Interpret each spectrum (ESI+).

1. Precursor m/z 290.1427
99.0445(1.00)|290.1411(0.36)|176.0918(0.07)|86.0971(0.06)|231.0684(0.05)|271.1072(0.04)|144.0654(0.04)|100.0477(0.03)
Ranked ion formulas (unconfirmed): C13H24NO4S+ (score 0.59, explains 78%). The first would be C13H23NO4S as [M+H]+. Assuming C13H24NO4S+: peaks explained: 231.0684 C10H15O4S+, 176.0918 C7H14NO4+, 99.0445 C5H7O2+, 86.0971 C5H12N+. Observed at 3.8 min.

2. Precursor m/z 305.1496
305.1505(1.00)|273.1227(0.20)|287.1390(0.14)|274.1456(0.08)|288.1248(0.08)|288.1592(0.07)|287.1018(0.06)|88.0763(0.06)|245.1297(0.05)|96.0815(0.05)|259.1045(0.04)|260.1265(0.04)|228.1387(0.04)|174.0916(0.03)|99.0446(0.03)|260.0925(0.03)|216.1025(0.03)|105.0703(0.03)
Likely formula C16H20N2O4 ([M+H]+, ion C16H21N2O4+). Observed at 3.9 min.
Peaks:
- m/z 305.1505 C16H21N2O4+ precursor
- m/z 288.1248 C16H18NO4+
- m/z 287.1390 C16H19N2O3+
- m/z 260.0925 C14H14NO4+
- m/z 245.1297 C14H17N2O2+
- m/z 228.1387 C15H18NO+
- m/z 216.1025 C13H14NO2+
- m/z 174.0916 C11H12NO+
- m/z 105.0703 C8H9+
- m/z 99.0446 C5H7O2+
- m/z 96.0815 C6H10N+
- m/z 88.0763 C4H10NO+

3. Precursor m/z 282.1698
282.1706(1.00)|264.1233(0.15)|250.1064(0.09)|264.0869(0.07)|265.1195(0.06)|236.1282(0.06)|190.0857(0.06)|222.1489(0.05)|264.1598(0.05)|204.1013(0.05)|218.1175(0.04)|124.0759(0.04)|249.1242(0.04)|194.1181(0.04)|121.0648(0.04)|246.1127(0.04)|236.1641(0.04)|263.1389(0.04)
Likely formula C15H23NO4 ([M+H]+, ion C15H24NO4+). Observed at 3.9 min.

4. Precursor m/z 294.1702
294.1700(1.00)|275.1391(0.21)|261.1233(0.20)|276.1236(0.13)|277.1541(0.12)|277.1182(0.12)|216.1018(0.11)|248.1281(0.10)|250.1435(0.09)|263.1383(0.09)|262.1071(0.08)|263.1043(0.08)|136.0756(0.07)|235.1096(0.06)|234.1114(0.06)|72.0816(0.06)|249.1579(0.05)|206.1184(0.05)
Ion formula probably C16H24NO4+. A better scan would help confirm this. Observed at 3.9 min.

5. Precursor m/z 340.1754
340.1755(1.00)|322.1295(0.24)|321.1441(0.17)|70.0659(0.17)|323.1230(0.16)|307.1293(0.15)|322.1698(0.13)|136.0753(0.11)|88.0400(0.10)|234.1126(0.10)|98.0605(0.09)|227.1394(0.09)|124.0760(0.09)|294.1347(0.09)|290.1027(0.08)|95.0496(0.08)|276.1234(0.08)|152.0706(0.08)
Precursor loses C2H6O to 294.1347. Small ions: 124.0760 C7H10NO+, 98.0605 C5H8NO+, 95.0496 C6H7O+, 88.0400 C3H6NO2+, 70.0659 C4H8N+. Observed at 3.9 min.

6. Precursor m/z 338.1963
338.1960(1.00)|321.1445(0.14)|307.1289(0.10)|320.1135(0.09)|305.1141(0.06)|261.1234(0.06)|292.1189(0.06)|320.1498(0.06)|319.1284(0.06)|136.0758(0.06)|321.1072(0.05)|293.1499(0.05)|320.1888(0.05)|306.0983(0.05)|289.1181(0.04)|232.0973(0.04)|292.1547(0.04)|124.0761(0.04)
Ion formula probably C18H28NO5+. A better scan would help confirm this. Observed at 3.9 min.

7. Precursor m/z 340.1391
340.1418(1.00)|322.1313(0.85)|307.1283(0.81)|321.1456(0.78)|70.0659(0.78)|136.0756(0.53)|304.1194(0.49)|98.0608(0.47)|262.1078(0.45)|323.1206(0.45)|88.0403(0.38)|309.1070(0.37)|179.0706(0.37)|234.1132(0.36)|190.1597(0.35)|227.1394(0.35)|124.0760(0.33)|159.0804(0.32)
Likely formula C16H21NO7 ([M+H]+, ion C16H22NO7+). Observed at 3.8 min.
Peaks:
- m/z 340.1418 C16H22NO7+ precursor
- m/z 304.1194 C16H18NO5+
- m/z 262.1078 C14H16NO4+
- m/z 234.1132 C13H16NO3+
- m/z 190.1597 C13H20N+
- m/z 179.0706 C10H11O3+
- m/z 159.0804 C11H11O+
- m/z 136.0756 C8H10NO+
- m/z 124.0760 C7H10NO+
- m/z 98.0608 C5H8NO+
- m/z 88.0403 C3H6NO2+
- m/z 70.0659 C4H8N+

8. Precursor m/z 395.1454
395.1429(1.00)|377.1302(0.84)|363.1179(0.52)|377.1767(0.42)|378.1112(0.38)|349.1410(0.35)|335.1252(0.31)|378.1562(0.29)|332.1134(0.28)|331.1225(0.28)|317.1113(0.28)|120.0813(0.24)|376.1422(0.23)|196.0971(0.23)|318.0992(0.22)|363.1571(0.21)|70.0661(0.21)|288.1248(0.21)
Ion formula probably C19H19N6O4+. A better scan would help confirm this. Observed at 3.9 min.
Peaks:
- m/z 395.1429 C19H19N6O4+ precursor
- m/z 349.1410 C18H17N6O2+
- m/z 335.1252 C17H15N6O2+
- m/z 318.0992 C17H12N5O2+
- m/z 196.0971 C10H14NO3+
- m/z 120.0813 C8H10N+
- m/z 70.0661 C4H8N+

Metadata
Listed for the study as a whole: Synechococcus, environmental samples
Mass spectrometer: Q Exactive
Run details: method: Pos mode, MS2
Title: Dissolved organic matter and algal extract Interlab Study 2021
Tags: Marine water, Phytoplankton
